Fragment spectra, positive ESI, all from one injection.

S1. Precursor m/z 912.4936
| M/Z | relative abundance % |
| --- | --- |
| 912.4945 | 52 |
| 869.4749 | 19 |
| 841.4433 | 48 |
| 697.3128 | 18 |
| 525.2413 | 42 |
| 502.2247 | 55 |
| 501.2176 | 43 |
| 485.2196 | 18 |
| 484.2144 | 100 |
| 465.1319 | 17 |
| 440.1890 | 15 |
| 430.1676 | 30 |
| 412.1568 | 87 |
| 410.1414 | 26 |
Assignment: Unassigned. Elutes at 707 s.

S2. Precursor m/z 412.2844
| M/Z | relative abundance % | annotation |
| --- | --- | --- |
| 412.2843 | 47 | C26H38NO3+ precursor |
| 394.2739 | 23 | C26H36NO2+ |
| 384.2898 | 8 | C25H38NO2+ |
| 231.1744 | 9 | C16H23O+ |
| 225.1640 | 10 | C17H21+ |
| 217.1951 | 8 | C16H25+ |
| 215.1107 | 7 |  |
| 214.1074 | 100 |  |
| 213.1638 | 13 | C16H21+ |
| 196.1335 | 7 | C11H18NO2+ |
| 196.0968 | 10 | C10H14NO3+ |
| 182.1177 | 70 | C10H16NO2+ |
| 170.1176 | 16 | C9H16NO2+ |
| 143.0856 | 10 | C11H11+ |
Assignment: Ion formula C26H38NO3+; adduct and structure open. Likely class: Prenol lipids. Elutes at 705 s.

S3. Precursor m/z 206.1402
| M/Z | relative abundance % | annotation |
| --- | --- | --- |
| 206.1393 | 100 | C10H16N5+ precursor |
| 189.1137 | 41 | C10H13N4+ |
| 188.0343 | 92 |  |
| 165.1135 | 60 | C8H13N4+ |
| 165.0770 | 33 |  |
| 164.0927 | 35 | C7H10N5+ |
| 163.0977 | 37 | C8H11N4+ |
| 148.0870 | 37 | C8H10N3+ |
| 137.0822 | 61 | C6H9N4+ |
| 135.0441 | 43 |  |
| 124.0871 | 34 | C6H10N3+ |
| 116.0529 | 85 |  |
| 112.0871 | 32 | C5H10N3+ |
| 73.0649 | 83 |  |
Assignment: Ion formula probably C10H16N5+. This ion alone may not settle the call. Elutes at 705 s.

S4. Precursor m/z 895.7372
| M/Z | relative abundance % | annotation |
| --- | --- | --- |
| 895.7343 | 100 | C55H100NaO7+ precursor |
| 639.4945 | 12 | C39H68NaO5+ |
| 615.4980 | 16 |  |
| 613.4813 | 19 |  |
| 277.2164 | 14 | C18H29O2+ |
| 121.1012 | 12 |  |
| 109.1013 | 15 | C8H13+ |
| 95.0855 | 27 | C7H11+ |
| 93.0700 | 12 | C7H9+ |
| 83.0856 | 12 | C6H11+ |
| 81.0700 | 26 | C6H9+ |
| 71.0856 | 11 | C5H11+ |
| 69.0700 | 13 | C5H9+ |
| 67.0544 | 19 | C5H7+ |
Assignment: Ion formula probably C55H100NaO7+. Elutes at 717 s.

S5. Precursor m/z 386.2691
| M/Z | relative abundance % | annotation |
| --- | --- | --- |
| 386.2688 | 64 | C24H36NO3+ precursor |
| 369.2632 | 9 |  |
| 368.2585 | 48 | C24H34NO2+ |
| 311.1884 | 8 |  |
| 214.1075 | 100 |  |
| 199.1482 | 8 | C15H19+ |
| 196.1335 | 25 | C11H18NO2+ |
| 196.0969 | 9 | C10H14NO3+ |
| 191.1798 | 15 | C14H23+ |
| 182.1180 | 7 | C10H16NO2+ |
| 175.1482 | 10 | C13H19+ |
| 173.1326 | 29 | C13H17+ |
| 170.1177 | 44 | C9H16NO2+ |
| 95.0857 | 7 | C7H11+ |
Assignment: Likely formula C24H35NO3 ([M+H]+, ion C24H36NO3+). Elutes at 710 s.

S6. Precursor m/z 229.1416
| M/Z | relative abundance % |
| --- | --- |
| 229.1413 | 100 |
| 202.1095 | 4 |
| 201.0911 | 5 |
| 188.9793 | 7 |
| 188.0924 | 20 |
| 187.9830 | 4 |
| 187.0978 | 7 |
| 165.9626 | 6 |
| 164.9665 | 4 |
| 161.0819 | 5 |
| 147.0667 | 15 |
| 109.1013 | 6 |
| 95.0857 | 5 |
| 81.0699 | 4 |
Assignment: Ion formula probably C10H22NaO4+. This ion alone may not settle the call. Elutes at 704 s.

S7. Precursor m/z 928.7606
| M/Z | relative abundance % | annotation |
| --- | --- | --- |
| 875.7118 | 52 | C57H95O6+ |
| 631.4911 | 34 |  |
| 613.4810 | 42 |  |
| 337.2352 | 50 |  |
| 121.1012 | 31 |  |
| 109.1013 | 51 | C8H13+ |
| 107.0857 | 30 | C8H11+ |
| 95.0856 | 99 | C7H11+ |
| 93.0701 | 43 | C7H9+ |
| 83.0855 | 30 | C6H11+ |
| 81.0700 | 100 | C6H9+ |
| 79.0544 | 35 | C6H7+ |
| 69.0700 | 35 | C5H9+ |
| 67.0544 | 77 | C5H7+ |
Assignment: Ion formula probably C57H102NO8+. Elutes at 715 s.

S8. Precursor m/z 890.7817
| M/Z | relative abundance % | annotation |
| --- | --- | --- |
| 599.5045 | 52 |  |
| 577.5184 | 65 | C37H69O4+ |
| 573.4890 | 51 | C37H65O4+ |
| 261.2212 | 89 | C18H29O+ |
| 243.2111 | 41 | C18H27+ |
| 135.1167 | 48 | C10H15+ |
| 121.1012 | 51 |  |
| 109.1012 | 53 | C8H13+ |
| 95.0856 | 100 | C7H11+ |
| 93.0700 | 43 | C7H9+ |
| 83.0855 | 48 | C6H11+ |
| 81.0700 | 77 | C6H9+ |
| 69.0700 | 38 | C5H9+ |
| 67.0543 | 54 | C5H7+ |
Assignment: Ion formula probably C55H104NO7+. Elutes at 703 s.

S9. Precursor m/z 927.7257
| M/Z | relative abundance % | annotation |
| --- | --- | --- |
| 927.7244 | 100 | C55H100NaO9+ precursor |
| 875.7061 | 4 |  |
| 671.4834 | 12 |  |
| 631.4899 | 11 | C37H68NaO6+ |
| 613.4818 | 7 |  |
| 337.2353 | 17 | C18H34NaO4+ |
| 293.2117 | 4 | C18H29O3+ |
| 121.1015 | 4 |  |
| 109.1013 | 6 | C8H13+ |
| 95.0856 | 10 | C7H11+ |
| 93.0700 | 4 | C7H9+ |
| 81.0699 | 10 | C6H9+ |
| 69.0700 | 4 | C5H9+ |
| 67.0544 | 8 | C5H7+ |
Assignment: Ion formula probably C55H100NaO9+. This ion alone may not settle the call. Elutes at 717 s.

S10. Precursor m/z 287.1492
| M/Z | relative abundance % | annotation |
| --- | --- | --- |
| 269.0808 | 2 |  |
| 259.0604 | 2 |  |
| 232.1088 | 2 |  |
| 231.1031 | 2 |  |
| 165.0548 | 16 |  |
| 133.1014 | 2 |  |
| 114.0633 | 3 |  |
| 113.0598 | 100 | C6H9O2+ |
| 81.0697 | 2 |  |
| 69.0337 | 8 | C4H5O+ |
Assignment: [M+H]+ of C14H22O6; best candidate, uncertain: C=C(C)C(=O)OCCOCCOCCOC(=O)C(=C)C. Likely class: Carboxylic acids and derivatives. Elutes at 705 s.
Possible structures for C14H22O6 [M+H]+ (probability): 0.69 C=C(C)C(=O)OCCOCCOCCOC(=O)C(=C)C; 0.31 none of these

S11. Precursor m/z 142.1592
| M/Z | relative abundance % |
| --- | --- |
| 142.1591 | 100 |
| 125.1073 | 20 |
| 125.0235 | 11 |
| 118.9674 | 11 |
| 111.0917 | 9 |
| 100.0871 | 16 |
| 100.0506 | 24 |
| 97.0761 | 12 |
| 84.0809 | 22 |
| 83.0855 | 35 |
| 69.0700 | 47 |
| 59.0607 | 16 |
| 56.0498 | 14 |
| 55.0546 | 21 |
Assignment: Ion formula C9H20N+; adduct and structure open. Elutes at 713 s.

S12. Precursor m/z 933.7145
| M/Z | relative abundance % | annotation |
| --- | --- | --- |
| 933.7148 | 100 | C57H98NaO8+ precursor |
| 653.4739 | 18 | C39H66NaO6+ |
| 638.4837 | 6 |  |
| 637.4795 | 24 | C39H66NaO5+ |
| 319.2242 | 8 | C18H32NaO3+ |
| 135.1169 | 4 | C10H15+ |
| 109.1013 | 6 | C8H13+ |
| 107.0857 | 4 | C8H11+ |
| 95.0856 | 11 | C7H11+ |
| 93.0699 | 6 | C7H9+ |
| 83.0856 | 4 | C6H11+ |
| 81.0700 | 13 | C6H9+ |
| 79.0544 | 4 | C6H7+ |
| 67.0544 | 10 | C5H7+ |
Assignment: Ion formula probably C57H98NaO8+. Elutes at 710 s.

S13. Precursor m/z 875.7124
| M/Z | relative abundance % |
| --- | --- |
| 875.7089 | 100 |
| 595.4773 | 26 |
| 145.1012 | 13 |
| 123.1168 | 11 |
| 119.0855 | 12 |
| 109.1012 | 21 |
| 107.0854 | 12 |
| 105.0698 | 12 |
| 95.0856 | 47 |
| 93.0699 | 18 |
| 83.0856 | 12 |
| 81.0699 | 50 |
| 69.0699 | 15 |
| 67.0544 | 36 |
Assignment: Small ions: 145.1012 C11H13+, 123.1168 C9H15+, 119.0855 C9H11+, 109.1012 C8H13+, 107.0854 C8H11+, 105.0698 C8H9+, 95.0856 C7H11+, 93.0699 C7H9+, 83.0856 C6H11+, 81.0699 C6H9+, 69.0699 C5H9+, 67.0544 C5H7+. Elutes at 712 s.

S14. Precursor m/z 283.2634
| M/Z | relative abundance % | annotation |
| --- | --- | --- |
| 247.2421 | 16 | C18H31+ |
| 242.0764 | 100 |  |
| 149.1326 | 16 | C11H17+ |
| 135.1168 | 19 | C10H15+ |
| 121.1013 | 16 |  |
| 109.1011 | 17 | C8H13+ |
| 97.1013 | 30 | C7H13+ |
| 95.0856 | 27 | C7H11+ |
| 85.1011 | 17 | C6H13+ |
| 83.0855 | 31 | C6H11+ |
| 81.0699 | 28 | C6H9+ |
| 71.0856 | 23 | C5H11+ |
| 69.0700 | 33 | C5H9+ |
| 57.0702 | 29 | C4H9+ |
Assignment: Ion formula C18H35O2+; adduct and structure open. Likely class: Fatty Acyls. Elutes at 706 s.

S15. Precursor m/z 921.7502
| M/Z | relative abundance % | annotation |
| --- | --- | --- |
| 921.7504 | 100 | C57H102NaO7+ precursor |
| 640.4972 | 8 |  |
| 639.4954 | 24 | C39H68NaO5+ |
| 319.2237 | 11 | C18H32NaO3+ |
| 135.1168 | 6 | C10H15+ |
| 121.1013 | 7 |  |
| 109.1012 | 10 | C8H13+ |
| 95.0856 | 17 | C7H11+ |
| 93.0699 | 8 | C7H9+ |
| 83.0855 | 8 | C6H11+ |
| 81.0699 | 20 | C6H9+ |
| 79.0543 | 6 | C6H7+ |
| 69.0700 | 8 | C5H9+ |
| 67.0544 | 13 | C5H7+ |
Assignment: Ion formula probably C57H102NaO7+. Elutes at 714 s.

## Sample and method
Source: Alternaria
Mass spectrometer: Q Exactive
Extract: ethyl acetate
Material: fungal culture extract
Time: 3 weeks
Method: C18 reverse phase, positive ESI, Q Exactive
Data set: Chemical and Genetic Fungal Diversity
Repository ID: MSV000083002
